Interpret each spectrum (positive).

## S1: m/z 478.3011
87.0443 74 = C4H7O2+, 88.0757 76, 99.0441 158 = C5H7O2+, 101.0599 77 = C5H9O2+, 102.0916 84, 111.0439 174 = C6H7O2+, 115.0758 109 = C6H11O2+, 118.0863 80, 119.0857 71 = C9H11+, 120.1020 311, 129.0550 106 = C6H9O3+, 133.1010 70 = C10H13+, 135.0810 137 = C9H11O+, 143.0706 83 = C7H11O3+, 161.0815 70 = C7H13O4+, 187.0754 102 = C12H11O2+, 201.1119 254 = C10H17O4+, 209.1162 106, 215.1281 999 = C11H19O4+, 273.1701 329 = C14H25O5+, 318.3004 134 = C18H40NO3+ (loss of C5H4O6), 348.3114 226 = C19H42NO4+ (loss of C4H2O5), 355.1544 69, 362.3266 237 = C20H44NO4+ (loss of C3O5), 401.2187 209 = C20H33O8+ (loss of C3H11NO), 415.2345 159, 429.1891 65, 478.3042 99 = C23H44NO9+ precursor
Interpretation: Ion formula probably C23H44NO9+. RT 9.2 min.

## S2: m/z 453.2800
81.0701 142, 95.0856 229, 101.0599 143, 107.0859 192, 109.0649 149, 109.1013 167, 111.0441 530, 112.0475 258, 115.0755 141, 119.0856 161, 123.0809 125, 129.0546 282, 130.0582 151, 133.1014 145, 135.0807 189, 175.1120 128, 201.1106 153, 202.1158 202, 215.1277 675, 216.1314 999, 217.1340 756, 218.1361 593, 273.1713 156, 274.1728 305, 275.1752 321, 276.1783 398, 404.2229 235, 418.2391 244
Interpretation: Small ions: 135.0807 C9H11O+, 133.1014 C10H13+, 129.0546 C6H9O3+, 123.0809 C8H11O+, 119.0856 C9H11+, 115.0755 C6H11O2+, 111.0441 C6H7O2+, 109.1013 C8H13+, 109.0649 C7H9O+, 107.0859 C8H11+, 101.0599 C5H9O2+, 95.0856 C7H11+, 81.0701 C6H9+. No confident formula. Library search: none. RT 9.2 min.

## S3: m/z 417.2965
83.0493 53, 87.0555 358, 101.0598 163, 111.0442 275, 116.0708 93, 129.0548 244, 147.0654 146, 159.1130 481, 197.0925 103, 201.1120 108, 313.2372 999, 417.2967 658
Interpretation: Ranked ion formulas (unconfirmed): C21H41N2O6+, score 0.69. The first would be C21H40N2O6 as [M+H]+. Assuming C21H41N2O6+: peaks explained: 313.2372 C18H33O4+, 201.1120 C10H17O4+, 197.0925 C9H13N2O3+, 159.1130 C7H15N2O2+, 147.0654 C6H11O4+, 129.0548 C6H9O3+, 116.0708 C5H10NO2+, 111.0442 C6H7O2+, 101.0598 C5H9O2+, 87.0555 C3H7N2O+, 83.0493 C5H7O+. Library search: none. RT 9.3 min.

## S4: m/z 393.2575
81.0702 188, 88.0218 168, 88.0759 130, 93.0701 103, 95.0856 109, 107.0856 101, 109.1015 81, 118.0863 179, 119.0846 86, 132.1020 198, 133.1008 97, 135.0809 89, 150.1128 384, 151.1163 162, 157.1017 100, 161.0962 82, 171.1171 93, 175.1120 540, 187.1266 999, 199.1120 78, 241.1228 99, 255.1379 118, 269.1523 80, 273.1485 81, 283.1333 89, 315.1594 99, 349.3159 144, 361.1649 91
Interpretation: Small ions: 171.1171 C13H15+, 157.1017 C12H13+, 150.1128 C6H16NO3+, 135.0809 C9H11O+, 133.1008 C10H13+, 132.1020 C6H14NO2+, 118.0863 C5H12NO2+, 109.1015 C8H13+, 107.0856 C8H11+, 95.0856 C7H11+, 93.0701 C7H9+, 88.0759 C4H10NO+, 81.0702 C6H9+. No confident formula. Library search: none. RT 9.3 min.

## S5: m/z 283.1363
95.0858 8 = C7H11+ (loss of C8H12O3S), 127.0213 14 = C6H7OS+ (loss of C9H16O2), 131.0857 8 = C10H11+ (loss of C5H12O3S), 149.0963 11 = C10H13O+ (loss of C5H10O2S), 173.1325 13 = C13H17+ (loss of C2H6O3S), 177.1275 21 = C12H17O+ (loss of C3H6O2S), 191.1435 8 = C13H19O+ (loss of C2H4O2S), 195.1202 13 = C12H19S+ (loss of C3H4O3), 197.0997 112 = C11H17OS+ (loss of C4H6O2), 209.0997 183 = C12H17OS+ (loss of C3H6O2), 219.1383 27 = C14H19O2+ (loss of CH4OS), 223.1148 27 = C13H19OS+ (loss of C2H4O2), 251.1099 138 = C14H19O2S+ (loss of CH4O), 251.1641 24 = C15H23O3+ (loss of S), 269.1212 9 = C14H21O3S+ (loss of CH2), 283.1362 999 = C15H23O3S+ precursor
Interpretation: C15H23O3S+; most likely C15H22O3S as [M+H]+. No structure assigned. RT 9.3 min.
Candidates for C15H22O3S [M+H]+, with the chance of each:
- CCC=CCC1C(=O)C=C(SCC)C1CC(=O)OC, p=0.13
- COC(=O)C=CC1C2C3(CCC(C)C12C)OCCS3, p=0.08
- CCC(=O)OCCSC(=O)C1=CCC2CC1C2(C)C, p=0.04
- other, p=0.75

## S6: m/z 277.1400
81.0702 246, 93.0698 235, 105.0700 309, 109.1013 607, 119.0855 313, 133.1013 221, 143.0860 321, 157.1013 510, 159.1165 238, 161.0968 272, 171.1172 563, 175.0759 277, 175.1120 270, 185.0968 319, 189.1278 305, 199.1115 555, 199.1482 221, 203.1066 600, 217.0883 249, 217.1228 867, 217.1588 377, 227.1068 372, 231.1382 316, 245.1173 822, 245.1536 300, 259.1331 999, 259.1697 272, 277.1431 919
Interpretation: Small ions: 133.1013 C10H13+, 119.0855 C9H11+, 109.1013 C8H13+, 105.0700 C8H9+, 93.0698 C7H9+, 81.0702 C6H9+. No confident formula. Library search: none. RT 9.4 min.

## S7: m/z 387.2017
83.0494 115 = C5H7O+, 101.0599 280 = C5H9O2+, 111.0442 623 = C6H7O2+, 129.0547 462 = C6H9O3+, 141.0913 41 = C8H13O2+, 147.0653 182 = C6H11O4+, 169.0864 113 = C9H13O3+, 183.1019 165 = C10H15O3+, 187.0968 999 = C9H15O4+, 188.0528 55, 201.1122 232 = C10H17O4+ (loss of C9H14O4), 241.1435 289 = C13H21O4+ (loss of C6H10O4)
Interpretation: C19H31O8+; most likely C19H30O8 as [M+H]+. No structure assigned. RT 9.5 min.

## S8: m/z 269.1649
81.0701 24 = C6H9+ (loss of C11H12N2O), 85.0650 18 = C5H9O+ (loss of C12H12N2), 92.0497 18 = C6H6N+ (loss of C11H15NO), 93.0574 37 = C6H7N+•, 93.0699 18 = C7H9+ (loss of C10H12N2O), 95.0857 30 = C7H11+ (loss of C10H10N2O), 107.0604 30 = C6H7N2+ (loss of C11H14O), 107.0856 25 = C8H11+ (loss of C9H10N2O), 108.0683 102 = C6H8N2+•, 109.1012 18 = C8H13+ (loss of C9H8N2O), 121.1014 18 = C9H13+ (loss of C8H8N2O), 123.0807 19 = C8H11O+ (loss of C9H10N2), 135.0806 18 = C9H11O+ (loss of C8H10N2), 159.1170 32 = C12H15+ (loss of C5H6N2O), 168.0811 36 = C12H10N+ (loss of C5H11NO), 173.1329 30 = C13H17+ (loss of C4H4N2O), 177.0912 28, 183.1170 18 = C14H15+ (loss of C3H6N2O), 185.1076 111 = C12H13N2+ (loss of C5H8O), 191.1432 27 = C13H19O+ (loss of C4H2N2), 192.1260 66 = C11H16N2O+•, 195.1017 20, 201.1275 34 = C14H17O+ (loss of C3H4N2), 205.0861 24, 219.1382 86, 237.1125 24, 237.1486 44, 269.1650 999 = C17H21N2O+ precursor
Interpretation: C17H21N2O+; most likely C17H20N2O as [M+H]+. No structure assigned. RT 9.5 min.

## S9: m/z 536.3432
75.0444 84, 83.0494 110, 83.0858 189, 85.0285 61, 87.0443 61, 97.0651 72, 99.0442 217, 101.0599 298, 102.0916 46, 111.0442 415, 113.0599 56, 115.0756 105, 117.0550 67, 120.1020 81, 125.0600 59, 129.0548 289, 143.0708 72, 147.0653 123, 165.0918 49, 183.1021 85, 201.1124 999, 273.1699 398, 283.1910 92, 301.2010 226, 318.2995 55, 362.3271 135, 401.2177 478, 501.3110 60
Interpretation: Ranked ion formulas (unconfirmed): C26H50NO10+, score 0.82. Assuming C26H50NO10+: assigned ions: 362.3271 C20H44NO4+, 301.2010 C16H29O5+, 283.1910 C16H27O4+, 273.1699 C14H25O5+, 201.1124 C10H17O4+, 183.1021 C10H15O3+, 165.0918 C10H13O2+, 147.0653 C6H11O4+, 143.0708 C7H11O3+, 129.0548 C6H9O3+, 125.0600 C7H9O2+, 117.0550 C5H9O3+, 115.0756 C6H11O2+, 113.0599 C6H9O2+, 111.0442 C6H7O2+, 101.0599 C5H9O2+, 99.0442 C5H7O2+, 97.0651 C6H9O+, 87.0443 C4H7O2+, 85.0285 C4H5O2+, 83.0858 C6H11+, 83.0494 C5H7O+, 75.0444 C3H7O2+. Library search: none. RT 9.6 min.

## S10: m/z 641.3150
81.0702 57 = C6H9+, 83.0493 35 = C5H7O+, 93.0700 58 = C7H9+, 95.0493 100 = C6H7O+, 95.0857 48 = C7H11+, 99.0442 232 = C5H7O2+, 100.0475 46, 105.0699 48 = C8H9+, 107.0858 61 = C8H11+, 109.0647 36 = C7H9O+, 111.0445 40 = C6H7O2+, 119.0859 89 = C9H11+, 121.1015 44 = C9H13+, 125.0958 49 = C8H13O+, 133.1016 38 = C10H13+, 135.0807 103 = C9H11O+, 137.0610 38, 143.0859 43 = C11H11+, 145.1015 42 = C11H13+, 157.1015 40 = C12H13+, 159.1165 39 = C12H15+, 161.0967 40 = C11H13O+, 165.0916 40 = C10H13O2+, 171.1168 42 = C13H15+, 187.1275 47, 215.1069 39 = C14H15O2+, 447.3461 36, 641.3146 999 = C30H50NaO13+ precursor
Interpretation: C30H50NaO13+; most likely C30H50O13 as [M+Na]+. No structure assigned. Another ion of the same compound would help confirm this. RT 9.6 min.

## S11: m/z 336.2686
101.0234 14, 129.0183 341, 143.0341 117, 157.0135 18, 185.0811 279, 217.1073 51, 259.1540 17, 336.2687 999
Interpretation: Small ions: 129.0183 C5H5O4+. No confident formula. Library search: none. RT 9.7 min.

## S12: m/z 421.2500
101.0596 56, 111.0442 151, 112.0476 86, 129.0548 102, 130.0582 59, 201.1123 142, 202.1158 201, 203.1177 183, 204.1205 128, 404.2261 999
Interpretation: Probably not a sample metabolite as such: magnesium adduct ion, MgC18H39NO8+. RT 9.7 min.

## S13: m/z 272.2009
130.1592 24 = C8H20N+ (loss of C10H6O), 174.1280 221 = C12H16N+ (loss of C6H10O), 199.1358 146 = C14H17N+•, 212.2010 47, 214.1593 320 = C15H20N+ (loss of C3H6O), 215.1672 70 = C15H21N+•, 240.1960 67, 272.2013 999 = C18H26NO+ precursor
Interpretation: Ion formula probably C18H26NO+. RT 9.8 min.

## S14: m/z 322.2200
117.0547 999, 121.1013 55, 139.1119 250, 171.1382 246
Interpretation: Small ions: 139.1119 C9H15O+, 121.1013 C9H13+, 117.0547 C5H9O3+. No confident formula. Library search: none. RT 9.8 min.

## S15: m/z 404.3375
83.0494 76 = C5H7O+, 87.0442 263 = C4H7O2+, 111.0442 533 = C6H7O2+, 115.0755 79 = C6H11O2+, 129.0547 168 = C6H9O3+, 141.0912 61 = C8H13O2+, 143.0705 110 = C7H11O3+, 161.0812 49 = C7H13O4+, 169.0863 133 = C9H13O3+, 201.1123 999 = C10H17O4+, 227.1280 748, 404.3375 220 = C22H46NO5+ precursor
Interpretation: Ion formula probably C22H46NO5+. RT 9.8 min.

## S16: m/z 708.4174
83.0494 68 = C5H7O+, 101.0598 138 = C5H9O2+, 111.0442 395 = C6H7O2+, 129.0547 299 = C6H9O3+, 130.0864 176, 147.0656 98 = C6H11O4+, 165.0914 42 = C10H13O2+, 183.1017 136 = C10H15O3+, 201.1123 999 = C10H17O4+, 255.1600 93 = C14H23O4+, 273.1699 769 = C14H25O5+, 401.2177 525 = C20H33O8+, 473.2752 246 = C24H41O9+, 601.3228 146, 673.3804 93 = C34H57O13+ (loss of H2O + NH3)
Interpretation: C34H62NO14+; most likely C34H58O14 as [M+NH4]+. No structure assigned. RT 9.9 min.

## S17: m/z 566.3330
89.0598 49 = C4H9O2+, 103.0390 46 = C4H7O3+, 111.0441 52 = C6H7O2+, 135.0806 255 = C9H11O+, 173.0962 125 = C12H13O+, 201.1120 54 = C10H17O4+, 237.1124 999 = C13H17O4+
Interpretation: Ion formula probably C30H48NO9+. RT 10.0 min.

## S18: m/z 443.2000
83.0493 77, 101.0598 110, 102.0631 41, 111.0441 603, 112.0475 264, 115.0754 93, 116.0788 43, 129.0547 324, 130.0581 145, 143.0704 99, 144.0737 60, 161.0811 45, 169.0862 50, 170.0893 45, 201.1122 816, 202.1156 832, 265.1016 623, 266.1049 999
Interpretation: Small ions: 143.0704 C7H11O3+, 129.0547 C6H9O3+, 115.0754 C6H11O2+, 111.0441 C6H7O2+, 101.0598 C5H9O2+, 83.0493 C5H7O+. No confident formula. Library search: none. RT 10.0 min.

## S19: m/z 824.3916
87.0443 143 = C4H7O2+, 101.0597 41 = C5H9O2+, 111.0442 80 = C6H7O2+, 155.0704 999 = C8H11O3+, 173.0809 109 = C8H13O4+, 201.1123 41 = C10H17O4+, 241.1073 112 = C12H17O5+, 259.1170 144 = C12H19O6+, 345.1568 66
Interpretation: C37H62NO19+; most likely C37H58O19 as [M+NH4]+. No structure assigned. RT 10.1 min.
Candidates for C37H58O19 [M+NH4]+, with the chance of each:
- COC(=O)CC(C)OC(=O)CC(C)OC(=O)CC(C)OC(=O)CC(C)OC(=O)CC(C)OC(=O)CC(C)OC(=O)CC(C)OC(=O)CC(C)OC(=O)CC(C)O (in silico), p=0.11
- other, p=0.89

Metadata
Source given for the study: environmental samples
Mass spectrometer: Q Exactive
Run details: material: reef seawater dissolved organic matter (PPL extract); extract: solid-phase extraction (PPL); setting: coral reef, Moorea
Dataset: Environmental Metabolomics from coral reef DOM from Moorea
